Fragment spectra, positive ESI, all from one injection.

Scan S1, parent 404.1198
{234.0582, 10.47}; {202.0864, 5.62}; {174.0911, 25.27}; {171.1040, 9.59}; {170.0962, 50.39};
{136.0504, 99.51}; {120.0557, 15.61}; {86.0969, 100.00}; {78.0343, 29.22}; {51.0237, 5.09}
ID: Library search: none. Tentative formulas, best first: C20H17F3N3O3+, score 0.09. By mass alone: 170.0962 C12H12N+, 86.0969 C5H12N+, 78.0343 C5H4N+, 51.0237 C4H3+. tR 34.8 min.

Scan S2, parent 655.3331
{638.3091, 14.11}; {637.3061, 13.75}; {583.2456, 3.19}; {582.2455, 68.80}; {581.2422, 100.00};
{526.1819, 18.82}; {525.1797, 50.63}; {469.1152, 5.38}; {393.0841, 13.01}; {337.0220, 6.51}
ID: Tentative composition C33H54NO8P2+. What was isolated is the M+1 isotope of that ion. Estimated probability 0.75. tR 35.3 min.

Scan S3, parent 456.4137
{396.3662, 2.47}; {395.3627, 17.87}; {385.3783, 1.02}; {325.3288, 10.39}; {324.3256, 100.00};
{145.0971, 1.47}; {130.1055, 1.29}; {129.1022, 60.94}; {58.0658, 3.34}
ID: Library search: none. Tentative formulas, best first: C26H54N3O3+, score 0.13. tR 35.9 min.

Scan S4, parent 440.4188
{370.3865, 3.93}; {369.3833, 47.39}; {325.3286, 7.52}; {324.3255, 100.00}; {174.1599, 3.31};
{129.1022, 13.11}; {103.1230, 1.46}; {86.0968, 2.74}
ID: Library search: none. Tentative formulas, best first: C26H54N3O2+, score 0.69. If right, neutral C26H53N3O2, [M+H]+. Under C26H54N3O2+: fragments: 369.3833 C23H49N2O+, 324.3255 C21H42NO+, 129.1022 C6H13N2O+. tR 37.4 min.

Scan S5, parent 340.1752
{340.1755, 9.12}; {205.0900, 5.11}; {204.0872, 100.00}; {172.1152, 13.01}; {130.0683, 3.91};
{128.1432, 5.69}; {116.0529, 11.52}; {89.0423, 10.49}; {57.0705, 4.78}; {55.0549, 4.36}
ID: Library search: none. Tentative formulas, best first: C18H30NOS2+, score 0.60; C17H26NO6+, score 0.27. If right, neutral C18H29NOS2, [M+H]+. Under C18H30NOS2+: main product ions: 204.0872 C9H18NS2+, 172.1152 C9H18NS+, 128.1432 C8H18N+, 116.0529 C5H10NS+, 89.0423 C4H9S+, 57.0705 C4H9+, 55.0549 C4H7+. tR 38.0 min.

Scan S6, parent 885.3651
{689.2416, 8.58} [C38H43O8P2+ (loss of C15H16)]; {649.2111, 6.17}; {611.1949, 4.19} [C32H37O8P2+]; {571.1638, 9.38} [C29H33O8P2+]; {493.1171, 2.71};
{377.0544, 10.13} [C14H19O8P2+]; {120.0889, 3.55}; {119.0856, 100.00} [C9H11+]; {91.0546, 27.64} [C7H7+]; {83.0496, 7.78} [C5H7O+]
ID: [M+H]+ of C53H58O8P2; a weak lead is CC(C)(c1ccccc1)c1ccc(OP2(=O)OCC3(CO2)COP(=O)(Oc2ccc(C(C)(C)c4ccccc4)cc2C(C)(C)c2ccccc2)OC3)c(C(C)(C)c2ccccc2)c1 or something close to it. Estimated probability 0.50. tR 38.6 min.
Candidates for C53H58O8P2 [M+H]+, with the chance of each: 0.35 CC(C)(c1ccccc1)c1ccc(OP2(=O)OCC3(CO2)COP(=O)(Oc2ccc(C(C)(C)c4ccccc4)cc2C(C)(C)c2ccccc2)OC3)c(C(C)(C)c2ccccc2)c1; 0.65 something else

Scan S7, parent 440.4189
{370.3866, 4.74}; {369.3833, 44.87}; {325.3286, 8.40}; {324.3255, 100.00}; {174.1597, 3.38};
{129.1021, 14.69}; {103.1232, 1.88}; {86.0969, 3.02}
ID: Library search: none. Tentative formulas, best first: C26H54N3O2+, score 0.72. If right, neutral C26H53N3O2, [M+H]+. Under C26H54N3O2+: main product ions: 369.3833 C23H49N2O+, 324.3255 C21H42NO+, 129.1021 C6H13N2O+. tR 39.0 min.

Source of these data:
Source given for the study: environmental samples
Study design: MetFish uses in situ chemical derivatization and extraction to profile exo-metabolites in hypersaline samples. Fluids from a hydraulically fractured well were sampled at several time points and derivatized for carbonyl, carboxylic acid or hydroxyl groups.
Material: fracking fluid
Method: carboxylic derivatization
Dataset: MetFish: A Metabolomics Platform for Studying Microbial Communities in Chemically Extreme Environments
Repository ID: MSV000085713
